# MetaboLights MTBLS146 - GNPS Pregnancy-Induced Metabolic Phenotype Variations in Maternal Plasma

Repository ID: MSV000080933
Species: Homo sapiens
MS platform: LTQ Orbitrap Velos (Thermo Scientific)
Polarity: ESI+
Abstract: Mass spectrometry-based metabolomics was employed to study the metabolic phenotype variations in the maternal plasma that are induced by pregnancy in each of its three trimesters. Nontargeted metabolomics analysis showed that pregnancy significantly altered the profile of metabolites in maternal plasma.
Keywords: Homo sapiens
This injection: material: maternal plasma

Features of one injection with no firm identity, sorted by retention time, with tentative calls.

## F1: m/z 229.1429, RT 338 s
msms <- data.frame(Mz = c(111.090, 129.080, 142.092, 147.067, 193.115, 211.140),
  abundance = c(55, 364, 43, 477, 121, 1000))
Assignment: Best ion formula, uncertain: C12H21O4+. This scan alone may not settle the call. Some main peaks are unassigned, so the spectrum may be mixed.

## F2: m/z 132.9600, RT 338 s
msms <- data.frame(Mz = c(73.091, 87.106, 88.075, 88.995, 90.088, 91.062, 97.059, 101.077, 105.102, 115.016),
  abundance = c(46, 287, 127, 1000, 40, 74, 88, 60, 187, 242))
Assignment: Reads as inorganic or metal-containing ion. This scan alone may not settle the call.

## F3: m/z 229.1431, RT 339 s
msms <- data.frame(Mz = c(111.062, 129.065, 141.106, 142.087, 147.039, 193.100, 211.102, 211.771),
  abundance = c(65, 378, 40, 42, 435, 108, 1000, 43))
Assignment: Best ion formula, uncertain: C12H21O4+. This scan alone may not settle the call. Some main peaks are unassigned, so the spectrum may be mixed.

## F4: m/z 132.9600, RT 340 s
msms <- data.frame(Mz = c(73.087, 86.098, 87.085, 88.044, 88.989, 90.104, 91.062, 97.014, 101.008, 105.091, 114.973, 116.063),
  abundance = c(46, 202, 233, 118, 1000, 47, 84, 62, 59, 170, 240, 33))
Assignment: Reads as inorganic or metal-containing ion. This scan alone may not settle the call.

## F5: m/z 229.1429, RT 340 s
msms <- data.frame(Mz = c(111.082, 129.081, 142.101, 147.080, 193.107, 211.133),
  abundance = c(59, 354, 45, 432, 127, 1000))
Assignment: Likely formula C12H20O4 ([M+H]+, ion C12H21O4+).
Peak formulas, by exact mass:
  m/z 211.133 C12H19O3+ (loss of H2O)
  m/z 147.080 C10H11O+ (loss of C2H10O3)

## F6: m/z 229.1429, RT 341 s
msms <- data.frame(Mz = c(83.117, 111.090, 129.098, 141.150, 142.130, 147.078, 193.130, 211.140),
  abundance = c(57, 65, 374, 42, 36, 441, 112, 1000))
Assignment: Best ion formula, uncertain: C12H21O4+. This scan alone may not settle the call. Some main peaks are unassigned, so the spectrum may be mixed.

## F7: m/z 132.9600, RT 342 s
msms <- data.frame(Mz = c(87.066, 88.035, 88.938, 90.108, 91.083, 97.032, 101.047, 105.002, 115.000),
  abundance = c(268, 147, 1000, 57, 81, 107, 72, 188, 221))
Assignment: Reads as inorganic or metal-containing ion. This scan alone may not settle the call.

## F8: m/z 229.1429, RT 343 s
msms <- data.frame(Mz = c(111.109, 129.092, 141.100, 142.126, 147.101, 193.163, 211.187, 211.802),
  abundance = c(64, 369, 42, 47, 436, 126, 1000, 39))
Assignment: Best ion formula, uncertain: C12H21O4+. This scan alone may not settle the call. Some main peaks are unassigned, so the spectrum may be mixed.

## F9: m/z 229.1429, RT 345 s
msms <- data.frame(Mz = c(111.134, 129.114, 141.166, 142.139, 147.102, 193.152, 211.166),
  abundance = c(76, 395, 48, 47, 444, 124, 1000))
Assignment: The ion is C12H21O4+. This scan alone may not settle the call. Some main peaks are unassigned, so the spectrum may be mixed.

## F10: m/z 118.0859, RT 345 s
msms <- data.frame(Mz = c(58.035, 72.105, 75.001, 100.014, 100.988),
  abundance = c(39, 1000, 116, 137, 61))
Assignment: Best ion formula, uncertain: C5H12NO2+. This scan alone may not settle the call. Some main peaks are unassigned, so the spectrum may be mixed.

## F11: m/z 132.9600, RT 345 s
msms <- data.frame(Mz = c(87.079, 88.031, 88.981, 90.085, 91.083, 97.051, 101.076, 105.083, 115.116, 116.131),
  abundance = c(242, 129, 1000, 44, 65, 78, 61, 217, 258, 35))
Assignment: Reads as inorganic or metal-containing ion. This scan alone may not settle the call.

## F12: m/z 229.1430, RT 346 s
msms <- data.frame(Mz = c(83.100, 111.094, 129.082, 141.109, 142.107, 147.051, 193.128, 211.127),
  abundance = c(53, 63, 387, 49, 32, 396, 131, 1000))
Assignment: Best ion formula, uncertain: C12H21O4+. This scan alone may not settle the call. Some main peaks are unassigned, so the spectrum may be mixed.

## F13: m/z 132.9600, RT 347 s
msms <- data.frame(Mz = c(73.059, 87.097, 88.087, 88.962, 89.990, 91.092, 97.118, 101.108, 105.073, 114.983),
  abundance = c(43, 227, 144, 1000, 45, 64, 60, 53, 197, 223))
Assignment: Reads as inorganic or metal-containing ion. This scan alone may not settle the call.

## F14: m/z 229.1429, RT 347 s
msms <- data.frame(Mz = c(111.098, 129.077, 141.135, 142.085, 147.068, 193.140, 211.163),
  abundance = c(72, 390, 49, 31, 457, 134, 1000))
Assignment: Best ion formula, uncertain: C12H21O4+. This scan alone may not settle the call. Some main peaks are unassigned, so the spectrum may be mixed.

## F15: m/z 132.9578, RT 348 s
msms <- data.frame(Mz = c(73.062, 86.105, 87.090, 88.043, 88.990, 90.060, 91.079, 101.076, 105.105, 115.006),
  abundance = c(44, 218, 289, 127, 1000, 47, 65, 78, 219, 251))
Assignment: Reads as inorganic or metal-containing ion. This scan alone may not settle the call.

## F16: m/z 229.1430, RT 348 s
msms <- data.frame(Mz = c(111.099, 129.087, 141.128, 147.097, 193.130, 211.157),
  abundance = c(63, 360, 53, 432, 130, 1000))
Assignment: Best ion formula, uncertain: C12H21O4+. This scan alone may not settle the call. Some main peaks are unassigned, so the spectrum may be mixed.

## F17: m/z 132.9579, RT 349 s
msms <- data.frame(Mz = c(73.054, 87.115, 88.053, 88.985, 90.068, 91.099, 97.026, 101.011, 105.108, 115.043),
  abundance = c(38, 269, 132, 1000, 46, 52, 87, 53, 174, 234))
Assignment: Reads as inorganic or metal-containing ion. This scan alone may not settle the call.

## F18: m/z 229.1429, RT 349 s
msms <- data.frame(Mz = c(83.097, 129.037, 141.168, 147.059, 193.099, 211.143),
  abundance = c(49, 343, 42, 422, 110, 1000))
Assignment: Best ion formula, uncertain: C12H21O4+. This scan alone may not settle the call. Some main peaks are unassigned, so the spectrum may be mixed.

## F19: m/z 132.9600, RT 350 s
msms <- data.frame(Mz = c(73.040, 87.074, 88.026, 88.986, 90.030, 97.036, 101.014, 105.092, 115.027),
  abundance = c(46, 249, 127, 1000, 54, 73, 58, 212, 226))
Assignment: Reads as inorganic or metal-containing ion. This scan alone may not settle the call.
